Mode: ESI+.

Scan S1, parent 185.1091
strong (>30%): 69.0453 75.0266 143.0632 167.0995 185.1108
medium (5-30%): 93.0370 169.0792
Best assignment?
Neutral losses: H2O to 167.0995, C3H6 to 143.0632. Observed at 719 s.

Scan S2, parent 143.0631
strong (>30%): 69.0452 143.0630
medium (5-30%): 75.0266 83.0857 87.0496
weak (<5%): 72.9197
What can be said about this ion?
Likely formula C6H10N2S ([M+H]+, ion C6H11N2S+). Observed at 717 s.
Ranked candidates for C6H10N2S [M+H]+: 3-imidazol-1-ylpropane-1-thiol, SCCCn1ccnc1 42%; none of these 58%
Peaks: 69.0452 C3H5N2+ (loss of C3H6S); 75.0266 C3H7S+ (loss of C3H4N2); 83.0857 C6H11+ (loss of N2S); 143.0630 C6H11N2S+ precursor

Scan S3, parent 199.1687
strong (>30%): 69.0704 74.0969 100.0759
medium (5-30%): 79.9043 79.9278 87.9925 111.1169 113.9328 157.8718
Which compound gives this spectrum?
The ion is C12H23O2+. This scan alone may not settle the call. Much of the strong signal is not assigned to this ion. Observed at 717 s.

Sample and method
Organisms in the study include: Bacteria, Fungi
MS platform: Q Exactive Plus
Material: building material coupon swab
Setting: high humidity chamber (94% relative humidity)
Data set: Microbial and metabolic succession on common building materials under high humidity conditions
